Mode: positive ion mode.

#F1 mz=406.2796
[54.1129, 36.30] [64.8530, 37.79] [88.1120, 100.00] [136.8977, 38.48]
Best ion formula, uncertain: C20H40NO7+. This scan alone may not settle the call. Much of the strong signal is not assigned to this ion. The spectrum may be mixed. Retention 1147 s. Energy setting: 30.

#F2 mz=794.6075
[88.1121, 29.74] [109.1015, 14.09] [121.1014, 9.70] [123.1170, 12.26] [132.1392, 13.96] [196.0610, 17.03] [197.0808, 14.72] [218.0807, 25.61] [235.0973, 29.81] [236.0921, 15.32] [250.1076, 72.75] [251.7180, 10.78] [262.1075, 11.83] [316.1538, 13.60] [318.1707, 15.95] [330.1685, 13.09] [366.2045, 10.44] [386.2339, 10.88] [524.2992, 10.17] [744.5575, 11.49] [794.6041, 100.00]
By mass alone: 123.1170 C9H15+, 121.1014 C9H13+, 88.1121 C5H14N+. No formula scored well. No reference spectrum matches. Retention 1147 s. Energy setting: 30.

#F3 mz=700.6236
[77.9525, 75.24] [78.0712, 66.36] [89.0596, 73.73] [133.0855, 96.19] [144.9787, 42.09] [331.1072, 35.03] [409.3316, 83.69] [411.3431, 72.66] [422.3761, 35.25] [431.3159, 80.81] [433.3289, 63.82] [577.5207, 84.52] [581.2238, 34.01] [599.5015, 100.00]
Best ion formula, uncertain: C45H82NO4+. This scan alone may not settle the call. Retention 1148 s. Energy setting: 30.

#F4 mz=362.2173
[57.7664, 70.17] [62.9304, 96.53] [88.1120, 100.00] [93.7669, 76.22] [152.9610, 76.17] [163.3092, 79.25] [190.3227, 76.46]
Best ion formula, uncertain: C17H32NO7+. This scan alone may not settle the call. Much of the strong signal is not assigned to this ion. Retention 1148 s. Energy setting: 30.

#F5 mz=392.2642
[57.0698, 6.83] [C4H9+] [59.0605, 2.29] [71.0854, 14.09] [C5H11+] [74.0966, 3.49] [76.0219, 2.25] [88.1119, 13.12] [C5H14N+] [97.0648, 3.51] [113.0593, 3.08] [149.0231, 100.00] [C8H5O3+] [150.0264, 39.48] [167.0341, 10.19] [C8H7O4+] [168.0375, 2.57] [318.0064, 2.19]
Best ion formula, uncertain: C19H38NO7+. This ion alone may not settle the call. (p = 0.81) The spectrum may be mixed. Retention 1147 s. Energy setting: 30.

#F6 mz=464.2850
[59.0603, 11.61] [66.0805, 11.18] [67.0087, 11.46] [74.0962, 100.00] [C4H12N+] [88.1120, 32.69] [C5H14N+] [102.1279, 14.31] [C6H16N+]
Best ion formula, uncertain: C22H42NO9+. This ion alone may not settle the call. (p = 0.68) The spectrum may be mixed. Retention 1147 s. Energy setting: 30.

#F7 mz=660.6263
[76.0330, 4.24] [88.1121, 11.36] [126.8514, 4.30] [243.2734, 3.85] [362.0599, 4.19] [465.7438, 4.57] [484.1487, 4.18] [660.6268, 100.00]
Ion formula C41H83NNaO3+; adduct and structure open. This ion alone may not settle the call. Retention 1147 s. Energy setting: 30.

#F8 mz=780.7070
[88.1121, 9.11] [95.0854, 8.92] [C7H11+] [97.1010, 3.95] [102.1275, 14.59] [107.0857, 2.90] [109.1010, 7.03] [C8H13+] [118.1222, 15.94] [121.1012, 6.62] [C9H13+] [123.1167, 7.56] [C9H15+] [135.1170, 6.43] [C10H15+] [147.1176, 3.56] [149.1327, 5.66] [C11H17+] [163.1489, 3.16] [177.1643, 3.33] [182.0810, 100.00] [C9H12NO3+] [189.1634, 2.95] [203.1807, 4.77] [236.1292, 3.95] [248.1267, 3.69] [316.1883, 3.10] [508.0410, 2.89] [762.6315, 3.16]
Best ion formula, uncertain: C48H94NO6+. This scan alone may not settle the call. (p = 0.77) The spectrum may be mixed. Retention 1148 s. Energy setting: 30.

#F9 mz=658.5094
[89.0593, 91.11] [C4H9O2+] [93.4000, 14.48] [133.0855, 100.00] [C6H13O3+]
Best ion formula, uncertain: C33H72NO11+. (p = 0.61). Retention 1147 s. Energy setting: 30.
Candidates for C33H68O11 [M+NH4]+, with the chance of each: C13-Alcohol-10-ethoxylate, CCCCCCCCCCCCCOCCOCCOCCOCCOCCOCCOCCOCCOCCOCCO: 0.10; other: 0.90

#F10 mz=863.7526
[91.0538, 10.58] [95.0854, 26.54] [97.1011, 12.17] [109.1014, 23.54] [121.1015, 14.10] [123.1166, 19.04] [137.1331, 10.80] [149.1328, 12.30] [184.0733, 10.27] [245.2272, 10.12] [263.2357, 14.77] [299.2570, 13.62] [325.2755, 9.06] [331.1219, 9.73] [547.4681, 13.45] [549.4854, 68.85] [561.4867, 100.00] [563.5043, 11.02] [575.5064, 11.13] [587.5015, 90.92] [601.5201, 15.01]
Best ion formula, uncertain: C53H100NO7+. Retention 1147 s. Energy setting: 30.

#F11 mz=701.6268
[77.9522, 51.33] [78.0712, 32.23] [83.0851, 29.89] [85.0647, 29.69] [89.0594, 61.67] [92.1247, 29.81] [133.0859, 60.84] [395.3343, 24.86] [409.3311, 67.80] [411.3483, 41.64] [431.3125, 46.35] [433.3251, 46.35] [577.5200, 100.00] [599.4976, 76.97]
Best ion formula, uncertain: C45H82NO4+. What was isolated is the M+1 isotope of that ion. The spectrum may be mixed. Retention 1147 s. Energy setting: 30.

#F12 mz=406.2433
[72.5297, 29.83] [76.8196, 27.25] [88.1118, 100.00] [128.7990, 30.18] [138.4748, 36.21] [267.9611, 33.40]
Best ion formula, uncertain: C19H36NO8+. This scan alone may not settle the call. Much of the strong signal is not assigned to this ion. Retention 1148 s. Energy setting: 30.

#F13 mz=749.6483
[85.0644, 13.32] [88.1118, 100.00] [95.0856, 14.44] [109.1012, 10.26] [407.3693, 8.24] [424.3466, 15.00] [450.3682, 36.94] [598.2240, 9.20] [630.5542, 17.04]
Best ion formula, uncertain: C46H86NO6+. What was isolated is the M+1 isotope of that ion. (p = 0.82). Retention 1148 s. Energy setting: 30.

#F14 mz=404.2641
[84.5022, 13.77] [88.1118, 100.00] [C5H14N+] [91.8760, 14.14] [115.9946, 14.15]
Best ion formula, uncertain: C20H38NO7+. This ion alone may not settle the call. (p = 0.66). Retention 1148 s. Energy setting: 30.

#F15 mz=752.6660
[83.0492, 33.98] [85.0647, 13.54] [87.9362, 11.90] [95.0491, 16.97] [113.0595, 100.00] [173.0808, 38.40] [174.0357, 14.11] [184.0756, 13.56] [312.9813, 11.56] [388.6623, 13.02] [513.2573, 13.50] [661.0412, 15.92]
Best ion formula, uncertain: C46H88NO6+. Retention 1147 s. Energy setting: 30.

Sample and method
Organism: Caenorhabditis elegans
MS platform: Thermo Orbitrap ID-X Tribrid
Time: day 1 adult
Method: positive mode lipidomics, C18
Medium: NGM plates with OP50, 51 mM NaCl
Genotype: wild type
Material: whole worms (day 1 adults)
Sample: sample source: C.Elegans tissue
Data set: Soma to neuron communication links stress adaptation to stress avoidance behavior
